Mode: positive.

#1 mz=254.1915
• 135.103=0.01
• 148.113=0.01
• 178.951=0.01
• 179.072=0.01
• 180.086=0.01
• 183.101=0.01
• 190.835=0.02
• 193.089=0.01
• 193.118=0.01
• 196.945=0.01
• 197.099=0.01
• 209.117=0.02
• 211.976=0.01
• 212.152=0.01
• 214.097=0.01
• 217.149=0.01
• 221.243=0.01
• 224.145=0.36 = C16H18N+ loss of C2H6
• 225.150=0.05
• 226.159=0.01
• 228.230=0.01
• 230.007=0.01
• 237.025=0.01
• 248.054=0.02
• 251.011=0.01
• 254.192=1.00 = precursor
Annotation: Tentative composition C18H24N+. This scan alone may not settle the call. Estimated probability 0.78. tR 2.5 min.

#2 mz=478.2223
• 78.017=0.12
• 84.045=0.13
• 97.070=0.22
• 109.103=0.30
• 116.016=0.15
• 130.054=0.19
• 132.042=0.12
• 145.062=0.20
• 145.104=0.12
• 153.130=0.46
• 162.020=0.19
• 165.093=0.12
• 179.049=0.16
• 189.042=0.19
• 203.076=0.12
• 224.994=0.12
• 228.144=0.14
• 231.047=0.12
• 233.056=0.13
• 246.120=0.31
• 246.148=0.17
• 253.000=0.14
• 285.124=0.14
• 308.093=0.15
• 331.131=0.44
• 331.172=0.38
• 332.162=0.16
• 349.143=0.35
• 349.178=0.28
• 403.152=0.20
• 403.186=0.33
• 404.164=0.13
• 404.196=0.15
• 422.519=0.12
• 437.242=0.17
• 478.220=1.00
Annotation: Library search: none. Formula: undetermined. Precursor loses C5H7NO3 to 349.178, C6H10O4 to 332.162. Small ions: 109.103 C8H13+, 84.045 C4H6NO+. Often a marker: 84.045 (glutamate or glutamine fragment); isomers are possible. tR 2.1 min.

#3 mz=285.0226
• 84.046=0.06 = C4H6NO+
• 92.031=0.05
• 92.054=0.11
• 96.041=0.08
• 99.048=0.05
• 108.043=0.22
• 110.055=0.07
• 111.117=0.05
• 123.117=0.05
• 126.025=0.07
• 132.020=0.05
• 138.124=0.06
• 140.144=0.07
• 156.011=1.00
• 181.137=0.09
• 182.946=0.07
• 190.097=0.04
• 196.135=0.06
• 203.972=0.09
• 229.057=0.07
• 232.169=0.04
• 233.228=0.05
• 240.044=0.10
• 243.054=0.05
• 260.120=0.05
• 268.998=0.06
• 283.163=0.05
• 285.023=0.63 = precursor
Annotation: Tentatively Sulfachloropyridazine, Nc1ccc(S(=O)(=O)Nc2ccc(Cl)nn2)cc1 (C10H9ClN4O2S, [M+H]+). Estimated probability 0.58. tR 2.1 min.
Candidates for C10H9ClN4O2S [M+H]+, with the chance of each: 58% Sulfachloropyridazine, Nc1ccc(S(=O)(=O)Nc2ccc(Cl)nn2)cc1; 28% Sulfaclozine, Nc1ccc(S(=O)(=O)Nc2cncc(Cl)n2)cc1; 14% none of these

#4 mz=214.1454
• 84.046=0.01
• 86.058=0.01
• 100.085=0.01
• 109.104=0.01
• 112.077=0.02 = C6H10NO+ loss of C5H10O2
• 115.073=0.01
• 116.060=0.01
• 121.103=0.02 = C9H13+ loss of C2H7NO3
• 126.127=0.06 = C8H16N+ loss of C3H4O3
• 127.132=0.01
• 135.014=0.01
• 137.098=0.01
• 146.999=0.01
• 149.939=0.01
• 150.128=0.04 = C10H16N+ loss of CH2O2 + H2O
• 153.131=0.01
• 154.126=0.01
• 156.109=0.01
• 168.056=0.01
• 168.092=0.01
• 168.139=0.20 = C10H18NO+ loss of CH2O2
• 169.127=0.01
• 169.149=0.01
• 172.133=0.06 = C9H18NO2+ loss of C2H2O
• 173.138=0.02
• 181.070=0.02
• 186.022=0.01
• 186.055=0.01
• 187.049=0.01
• 189.928=0.01
• 192.969=0.01
• 201.069=0.01
• 202.947=0.01
• 211.014=0.02
• 214.145=1.00 = precursor
Annotation: Ion C11H20NO3+, likely [M+H]+ of C11H19NO3; structure open. Estimated probability 0.81. tR 2.5 min.

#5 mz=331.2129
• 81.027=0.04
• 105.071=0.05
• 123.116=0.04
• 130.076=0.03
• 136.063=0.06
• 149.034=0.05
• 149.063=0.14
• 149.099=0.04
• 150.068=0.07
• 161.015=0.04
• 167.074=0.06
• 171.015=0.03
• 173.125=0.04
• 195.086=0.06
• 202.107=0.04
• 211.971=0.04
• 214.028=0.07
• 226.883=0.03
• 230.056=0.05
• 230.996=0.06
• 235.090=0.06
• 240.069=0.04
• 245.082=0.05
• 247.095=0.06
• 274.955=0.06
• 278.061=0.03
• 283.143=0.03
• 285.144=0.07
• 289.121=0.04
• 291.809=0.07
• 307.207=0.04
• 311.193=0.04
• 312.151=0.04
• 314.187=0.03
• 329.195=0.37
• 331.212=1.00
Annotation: Tentative composition C17H31O6+. This spectrum alone may not be enough to confirm it. tR 2.3 min.

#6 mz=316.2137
• 97.028=0.05 = C5H5O2+
• 98.972=0.04
• 114.124=0.04
• 116.071=0.08 = C5H10NO2+
• 144.067=1.00 = C6H10NO3+ loss of C10H20O2
• 145.072=0.14
• 146.045=0.04 = C5H8NO4+ loss of C11H22O
• 149.045=0.05 = C5H9O5+ loss of C11H21N
• 149.064=0.08
• 158.081=0.06 = C7H12NO3+ loss of C9H18O2
• 159.089=0.05
• 167.068=0.04
• 171.011=0.04
• 173.059=0.04 = C11H9O2+ loss of C5H21NO3
• 177.018=0.07
• 183.055=0.05
• 184.960=0.03
• 189.114=0.06 = C9H17O4+ loss of C7H13NO
• 197.119=0.04
• 201.163=0.06 = C15H21+ loss of CH9NO5
• 204.089=0.22 = C8H14NO5+ loss of C8H16
• 204.978=0.04
• 205.094=0.10
• 206.069=0.06
• 209.038=0.06
• 211.991=0.04
• 224.933=0.04
• 230.003=0.05
• 235.067=0.06
• 242.976=0.04
• 257.046=0.05
• 260.242=0.03
• 272.976=0.04
• 296.067=0.04
• 314.149=0.05
• 316.214=0.63 = precursor
Annotation: Ion C16H30NO5+, likely [M+H]+ of C16H29NO5; structure open. Estimated probability 0.80. tR 2.5 min.

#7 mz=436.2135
• 76.021=0.10 = C2H6NS+
• 92.938=0.04
• 99.056=0.04 = C4H7N2O+
• 105.000=0.04
• 109.102=0.04 = C8H13+
• 111.118=0.15 = C8H15+
• 112.036=0.04
• 116.019=0.05
• 130.050=0.07 = C5H8NO3+
• 136.017=0.04
• 143.997=0.04 = CH6NO5S+
• 162.024=0.62 = C5H8NO3S+
• 163.028=0.09
• 166.088=0.05 = C9H12NO2+
• 179.047=0.05 = C8H7N2O3+
• 187.117=0.17 = C10H19OS+
• 193.045=0.04
• 204.146=0.07
• 209.043=0.05
• 228.085=0.04
• 235.052=0.04
• 236.112=0.04
• 251.208=0.06
• 272.130=0.05
• 289.155=0.05 = C16H21N2O3+ loss of C2H13NO4S
• 290.146=0.26
• 294.243=0.04
• 307.173=0.42
• 316.195=0.04 = C16H30NO3S+ loss of C2H4N2O4
• 324.948=0.04
• 358.176=0.04
• 361.178=0.10 = C16H29N2O5S+ loss of C2H5NO2
• 373.188=0.05
• 412.023=0.04
• 434.192=0.13
• 436.211=1.00 = precursor
Annotation: Ion C18H34N3O7S+, likely [M+H]+ of C18H33N3O7S; structure open. Likely class: Carboxylic acids and derivatives. Estimated probability 0.75. tR 2.1 min.
Candidates for C18H33N3O7S [M+H]+, with the chance of each: 8% Glutamyl-S-(C8H17O)-cysteinylglycine, CCCCCCCC(O)SCC(NC(=O)CCC(N)C(=O)O)C(=O)NCC(=O)O; 5% CCC(O)CCCCCSCC(NC(=O)CCC(N)C(=O)O)C(=O)NCC(=O)O (in silico); 5% NC(CCC(=O)NC(CSCCCCCCCCO)C(=O)NCC(=O)O)C(=O)O (in silico); 82% none of these

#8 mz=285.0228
• 92.049=0.14 = C6H6N+ loss of C4H4ClN3O2S
• 108.044=0.15 = C6H6NO+ loss of C4H4ClN3OS
• 109.047=0.02
• 120.058=0.01
• 127.079=0.02
• 130.014=0.02
• 140.144=0.01
• 155.979=0.03
• 156.013=1.00 = C6H6NO2S+ loss of C4H4ClN3
• 157.016=0.04
• 158.008=0.01
• 163.060=0.01
• 180.102=0.01
• 180.142=0.01
• 181.085=0.01
• 191.962=0.01
• 211.068=0.01
• 215.783=0.01
• 245.044=0.01
• 248.081=0.01
• 283.135=0.01
• 285.022=0.94 = precursor
Annotation: Tentatively Sulfachloropyridazine, Nc1ccc(S(=O)(=O)Nc2ccc(Cl)nn2)cc1 (C10H9ClN4O2S, [M+H]+). Likely class: Benzene and substituted derivatives. Estimated probability 0.61. tR 2.1 min.
Candidates for C10H9ClN4O2S [M+H]+, with the chance of each: 61% Sulfachloropyridazine, Nc1ccc(S(=O)(=O)Nc2ccc(Cl)nn2)cc1; 4% Sulfaclozine, Nc1ccc(S(=O)(=O)Nc2cncc(Cl)n2)cc1; 35% none of these

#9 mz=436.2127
• 84.043=0.09 = C4H6NO+
• 116.013=0.09
• 127.113=0.09 = C8H15O+
• 130.051=0.27 = C5H8NO3+
• 143.091=0.16 = C8H15S+
• 145.057=0.13
• 146.007=0.11
• 149.057=0.12 = C4H9N2O4+
• 160.096=0.12 = C7H14NO3+
• 161.100=0.11 = C8H17OS+
• 162.021=0.43
• 163.075=0.11
• 174.020=0.10
• 177.035=0.12
• 179.048=0.09 = C5H11N2O3S+
• 181.065=0.10
• 184.124=0.09
• 186.135=0.21
• 204.138=0.28 = C13H18NO+
• 259.027=0.13
• 272.136=0.22
• 274.114=0.11 = C12H20NO4S+ loss of C6H14N2O3
• 287.088=0.20 = C11H15N2O7+ loss of C7H19NS
• 287.150=0.31 = C14H23O6+ loss of C4H11N3OS
• 287.183=0.14 = C14H27N2O2S+ loss of C4H7NO5
• 289.145=0.16 = C17H21O4+ loss of CH13N3O3S
• 304.932=0.09
• 305.161=0.19 = C14H25O7+ loss of C4H9N3S
• 307.170=0.47 = C13H27N2O4S+ loss of C5H7NO3
• 319.143=0.09
• 330.035=0.09
• 361.177=0.12
• 376.973=0.10
• 423.986=0.10
• 434.202=0.19
• 436.213=1.00 = precursor
Annotation: Ion C18H34N3O7S+, likely [M+H]+ of C18H33N3O7S; structure open. This scan alone may not settle the call. Estimated probability 0.90. tR 2.1 min.
Candidates for C18H33N3O7S [M+H]+, with the chance of each: 12% NC(CCC(=O)NC(CSCCCCCCCCO)C(=O)NCC(=O)O)C(=O)O (in silico); 3% CCCCCC(CCO)SCC(NC(=O)CCC(N)C(=O)O)C(=O)NCC(=O)O (in silico); 85% none of these

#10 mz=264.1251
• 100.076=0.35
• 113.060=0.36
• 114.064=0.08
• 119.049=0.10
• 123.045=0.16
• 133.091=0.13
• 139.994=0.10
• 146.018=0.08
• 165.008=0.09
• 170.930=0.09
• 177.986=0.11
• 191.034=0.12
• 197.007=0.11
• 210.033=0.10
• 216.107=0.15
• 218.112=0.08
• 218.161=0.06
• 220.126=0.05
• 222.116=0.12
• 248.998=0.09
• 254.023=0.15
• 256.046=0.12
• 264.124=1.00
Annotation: Tentative composition C14H18NO4+. tR 2.2 min.

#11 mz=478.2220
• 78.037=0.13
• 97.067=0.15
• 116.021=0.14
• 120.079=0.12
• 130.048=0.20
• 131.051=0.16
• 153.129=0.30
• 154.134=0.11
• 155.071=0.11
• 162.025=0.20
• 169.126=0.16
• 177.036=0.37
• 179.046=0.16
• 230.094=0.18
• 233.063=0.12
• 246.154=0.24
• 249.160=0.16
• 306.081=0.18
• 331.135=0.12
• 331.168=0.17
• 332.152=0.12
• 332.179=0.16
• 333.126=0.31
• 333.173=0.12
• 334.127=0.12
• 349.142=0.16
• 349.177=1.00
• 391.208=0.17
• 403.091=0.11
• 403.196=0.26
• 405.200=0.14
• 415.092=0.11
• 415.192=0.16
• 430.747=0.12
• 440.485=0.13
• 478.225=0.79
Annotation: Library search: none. Formula: undetermined. Precursor loses C5H7NO3 to 349.177. Small ions: 97.067 C6H9O+. tR 2.1 min.

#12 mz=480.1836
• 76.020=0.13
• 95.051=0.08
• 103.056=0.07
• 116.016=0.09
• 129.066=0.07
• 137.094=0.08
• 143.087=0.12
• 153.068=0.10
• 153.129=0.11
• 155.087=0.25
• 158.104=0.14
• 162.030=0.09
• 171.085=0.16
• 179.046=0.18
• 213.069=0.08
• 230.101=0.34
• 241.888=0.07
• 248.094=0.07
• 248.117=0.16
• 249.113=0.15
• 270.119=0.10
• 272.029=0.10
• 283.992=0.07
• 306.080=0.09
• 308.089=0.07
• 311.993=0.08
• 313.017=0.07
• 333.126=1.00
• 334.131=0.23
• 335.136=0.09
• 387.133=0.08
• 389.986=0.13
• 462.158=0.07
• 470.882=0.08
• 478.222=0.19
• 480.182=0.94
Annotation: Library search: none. Formula: undetermined. Small ions: 155.087 C12H11+, 143.087 C11H11+, 95.051 C6H7O+. tR 2.2 min.

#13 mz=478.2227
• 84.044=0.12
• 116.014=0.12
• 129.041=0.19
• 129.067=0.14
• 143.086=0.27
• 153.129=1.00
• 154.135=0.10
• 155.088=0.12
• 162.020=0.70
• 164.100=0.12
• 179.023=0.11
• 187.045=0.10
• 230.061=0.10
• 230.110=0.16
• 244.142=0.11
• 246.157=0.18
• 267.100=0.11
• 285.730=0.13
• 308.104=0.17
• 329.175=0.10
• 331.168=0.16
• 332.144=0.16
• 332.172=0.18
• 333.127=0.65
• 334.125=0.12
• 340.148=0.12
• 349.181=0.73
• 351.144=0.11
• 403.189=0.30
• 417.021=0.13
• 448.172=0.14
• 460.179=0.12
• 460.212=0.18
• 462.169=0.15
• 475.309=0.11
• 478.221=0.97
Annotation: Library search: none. Formula: undetermined. Precursor loses H2O to 460.212, C2H5NO2 to 403.189, C5H7NO3 to 349.181. tR 2.2 min.

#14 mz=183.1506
• 82.075=0.04
• 89.039=0.03
• 97.967=0.04
• 113.962=0.12
• 121.101=0.04
• 123.054=0.07
• 126.964=0.03
• 131.975=0.11
• 141.958=0.16
• 156.140=1.00 = C9H18NO+ loss of HCN
• 157.143=0.16
• 159.083=0.05
• 159.973=0.37
• 160.971=0.03
• 161.967=0.03
• 164.109=0.04
• 177.984=0.04
• 183.151=0.65 = precursor
Annotation: Ion C10H19N2O+, likely [M+H]+ of C10H18N2O; structure open. This scan alone may not settle the call. Estimated probability 0.86. tR 2.4 min.

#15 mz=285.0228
• 80.046=0.01
• 92.050=0.14 = C6H6N+ loss of C4H4ClN3O2S
• 94.062=0.01
• 108.045=0.14 = C6H6NO+ loss of C4H4ClN3OS
• 109.047=0.02
• 120.056=0.02
• 130.018=0.04 = C4H5ClN3+ loss of C6H5NO2S
• 156.013=1.00 = C6H6NO2S+ loss of C4H4ClN3
• 157.015=0.06
• 158.010=0.05
• 210.077=0.01
• 285.024=0.95 = precursor
Annotation: Tentatively Sulfachloropyridazine, Nc1ccc(S(=O)(=O)Nc2ccc(Cl)nn2)cc1 (C10H9ClN4O2S, [M+H]+). Estimated probability 0.61. tR 2.1 min.
Candidates for C10H9ClN4O2S [M+H]+, with the chance of each: 61% Sulfachloropyridazine, Nc1ccc(S(=O)(=O)Nc2ccc(Cl)nn2)cc1; 4% Sulfaclozine, Nc1ccc(S(=O)(=O)Nc2cncc(Cl)n2)cc1; 35% none of these

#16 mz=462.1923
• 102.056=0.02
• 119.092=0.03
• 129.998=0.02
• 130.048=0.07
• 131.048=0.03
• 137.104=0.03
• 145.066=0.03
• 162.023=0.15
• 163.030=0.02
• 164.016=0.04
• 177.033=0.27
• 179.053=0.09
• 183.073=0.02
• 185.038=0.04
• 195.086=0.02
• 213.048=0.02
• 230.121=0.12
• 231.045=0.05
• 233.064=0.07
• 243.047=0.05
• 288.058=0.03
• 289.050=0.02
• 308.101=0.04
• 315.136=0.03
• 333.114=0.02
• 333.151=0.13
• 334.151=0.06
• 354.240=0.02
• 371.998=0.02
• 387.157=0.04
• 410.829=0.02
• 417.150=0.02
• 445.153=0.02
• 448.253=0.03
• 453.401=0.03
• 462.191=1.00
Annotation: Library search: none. Formula: undetermined. Precursor loses C5H7NO3 to 333.151. Small ions: 102.056 C4H8NO2+. tR 2.2 min.

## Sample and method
Sample origin: Mus musculus
MS platform: Bruker impact HD (Q-TOF)
Run details: material: fetal brain; time: embryonic day 17.5
Project: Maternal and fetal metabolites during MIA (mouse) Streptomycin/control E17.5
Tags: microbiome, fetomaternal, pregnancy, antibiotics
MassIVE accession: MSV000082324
